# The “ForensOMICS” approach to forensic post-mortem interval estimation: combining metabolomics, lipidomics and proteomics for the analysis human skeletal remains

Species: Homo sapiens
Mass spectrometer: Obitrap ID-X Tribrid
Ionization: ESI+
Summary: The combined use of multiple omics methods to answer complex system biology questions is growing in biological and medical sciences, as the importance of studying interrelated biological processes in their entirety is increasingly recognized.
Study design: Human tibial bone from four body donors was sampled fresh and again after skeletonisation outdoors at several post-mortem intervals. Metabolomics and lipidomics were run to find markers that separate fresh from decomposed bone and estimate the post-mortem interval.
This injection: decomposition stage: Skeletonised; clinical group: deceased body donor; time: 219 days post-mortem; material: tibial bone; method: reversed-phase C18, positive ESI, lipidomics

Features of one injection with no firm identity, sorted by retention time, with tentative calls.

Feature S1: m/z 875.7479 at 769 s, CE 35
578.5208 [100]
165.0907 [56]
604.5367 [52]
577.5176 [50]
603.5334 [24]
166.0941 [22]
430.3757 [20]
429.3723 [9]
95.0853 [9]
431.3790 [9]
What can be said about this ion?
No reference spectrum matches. No formula scored well. By mass alone: 165.0907 C10H13O2+, 95.0853 C7H11+.

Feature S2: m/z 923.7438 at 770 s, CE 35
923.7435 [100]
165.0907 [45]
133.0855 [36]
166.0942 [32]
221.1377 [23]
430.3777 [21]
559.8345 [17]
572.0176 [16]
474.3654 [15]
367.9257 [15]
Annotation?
Ion formula C57H104KO6+; adduct and structure open. This ion alone may not settle the call. The spectrum may be mixed.

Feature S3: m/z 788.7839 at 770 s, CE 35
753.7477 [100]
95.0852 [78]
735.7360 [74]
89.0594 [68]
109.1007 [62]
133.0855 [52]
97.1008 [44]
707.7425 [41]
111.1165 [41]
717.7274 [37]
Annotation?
Ion formula probably C52H102NO3+. Estimated probability 0.79.
Annotated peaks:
753.7477: C52H97O2+ (H2O + NH3 lost)
735.7360: C52H95O+ (2 H2O + NH3 lost)
717.7274: C52H93+ (H9NO3 lost)
707.7425: C51H95+ (CH7NO3 lost)
111.1165: C8H15+
109.1007: C8H13+
97.1008: C7H13+
95.0852: C7H11+

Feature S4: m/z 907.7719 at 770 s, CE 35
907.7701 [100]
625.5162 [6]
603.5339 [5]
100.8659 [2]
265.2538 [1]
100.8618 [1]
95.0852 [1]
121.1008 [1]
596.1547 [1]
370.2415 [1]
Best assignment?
C57H104NaO6+; most likely C57H104O6 as [M+Na]+. No structure assigned. Estimated probability 0.91.
Annotated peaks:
907.7701: C57H104NaO6+ precursor
603.5339: C39H71O4+
121.1008: C9H13+
95.0852: C7H11+

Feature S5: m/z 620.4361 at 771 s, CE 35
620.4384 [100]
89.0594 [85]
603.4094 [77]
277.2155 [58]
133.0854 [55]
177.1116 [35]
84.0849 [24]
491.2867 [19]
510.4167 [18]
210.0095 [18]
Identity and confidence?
Tentatively Igepal CA, CC(C)(C)CC(C)(C)c1ccc(OCCOCCOCCOCCOCCOCCOCCOCCOCCO)cc1 or a related isomer (C32H58O10, [M+NH4]+). Estimated probability 0.52.
Annotated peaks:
620.4384: C32H62NO10+ precursor
603.4094: C32H59O10+ (NH3 lost)
277.2155: C18H29O2+
177.1116: C8H17O4+
89.0594: C4H9O2+
Candidates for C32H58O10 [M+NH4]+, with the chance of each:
Igepal CA, CC(C)(C)CC(C)(C)c1ccc(OCCOCCOCCOCCOCCOCCOCCOCCOCCO)cc1 0.39
CCCCCCCCc1ccc(OCCOCCOCCOCCOCCOCCOCCOCCOCCO)cc1 0.06
none of these 0.55

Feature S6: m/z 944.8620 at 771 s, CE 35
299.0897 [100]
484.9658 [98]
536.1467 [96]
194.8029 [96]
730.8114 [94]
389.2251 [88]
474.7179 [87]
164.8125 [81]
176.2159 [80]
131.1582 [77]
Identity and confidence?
Ion formula probably C60H114NO6+. Much of the strong signal is not assigned to this ion.

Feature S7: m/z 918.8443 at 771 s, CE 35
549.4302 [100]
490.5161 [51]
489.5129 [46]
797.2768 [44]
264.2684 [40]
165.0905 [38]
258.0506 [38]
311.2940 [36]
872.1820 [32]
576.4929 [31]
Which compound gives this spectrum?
Ion formula probably C58H112NO6+. A better scan would help confirm this. Much of the strong signal is not assigned to this ion.

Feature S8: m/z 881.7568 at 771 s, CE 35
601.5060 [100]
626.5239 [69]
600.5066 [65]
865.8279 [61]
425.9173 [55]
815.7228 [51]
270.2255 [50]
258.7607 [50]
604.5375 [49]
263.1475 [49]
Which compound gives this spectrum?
Ion formula C55H102NaO6+; adduct and structure open. This ion alone may not settle the call. Much of the strong signal is not assigned to this ion.

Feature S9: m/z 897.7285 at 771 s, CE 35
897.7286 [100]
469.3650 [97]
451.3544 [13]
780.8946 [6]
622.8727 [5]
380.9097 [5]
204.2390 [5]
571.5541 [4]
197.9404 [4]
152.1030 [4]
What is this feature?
Ion formula probably C55H102KO6+.
Annotated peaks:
897.7286: C55H102KO6+ precursor
571.5541: C38H76K+

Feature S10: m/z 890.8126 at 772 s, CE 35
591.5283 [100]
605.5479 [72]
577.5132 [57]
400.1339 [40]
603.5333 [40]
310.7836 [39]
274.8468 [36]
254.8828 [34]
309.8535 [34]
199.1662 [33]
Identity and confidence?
Ion formula C56H108NO6+; adduct and structure open. A better scan would help confirm this. Much of the strong signal is not assigned to this ion.

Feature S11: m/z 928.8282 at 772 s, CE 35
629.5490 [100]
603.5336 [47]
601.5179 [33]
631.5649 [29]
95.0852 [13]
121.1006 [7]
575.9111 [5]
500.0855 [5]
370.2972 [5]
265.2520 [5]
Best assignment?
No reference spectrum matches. No formula scored well. By mass alone: 121.1006 C9H13+, 95.0852 C7H11+.

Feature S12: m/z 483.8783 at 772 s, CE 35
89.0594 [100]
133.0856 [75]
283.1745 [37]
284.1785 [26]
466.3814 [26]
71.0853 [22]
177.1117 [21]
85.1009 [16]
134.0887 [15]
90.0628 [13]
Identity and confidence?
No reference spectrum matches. No formula scored well. By mass alone: 89.0594 C4H9O2+, 85.1009 C6H13+, 71.0853 C5H11+. The spectrum may be mixed.

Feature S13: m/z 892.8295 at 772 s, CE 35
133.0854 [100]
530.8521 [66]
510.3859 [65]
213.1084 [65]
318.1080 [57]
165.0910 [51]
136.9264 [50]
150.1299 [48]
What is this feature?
Ion formula C56H110NO6+; adduct and structure open. A better scan would help confirm this. Much of the strong signal is not assigned to this ion.

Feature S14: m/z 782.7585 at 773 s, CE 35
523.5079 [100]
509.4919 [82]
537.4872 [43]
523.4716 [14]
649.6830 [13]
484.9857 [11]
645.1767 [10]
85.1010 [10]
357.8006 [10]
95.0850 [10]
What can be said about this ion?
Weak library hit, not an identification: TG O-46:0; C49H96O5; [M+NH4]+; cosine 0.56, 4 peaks. No formula scored well. By mass alone: 95.0850 C7H11+, 85.1010 C6H13+.

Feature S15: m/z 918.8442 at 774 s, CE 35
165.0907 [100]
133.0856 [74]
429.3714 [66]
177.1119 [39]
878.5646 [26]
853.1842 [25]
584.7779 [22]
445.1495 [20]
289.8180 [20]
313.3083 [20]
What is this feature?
Ion formula probably C58H112NO6+.
Annotated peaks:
429.3714: C29H49O2+
313.3083: C20H41O2+
165.0907: C10H13O2+
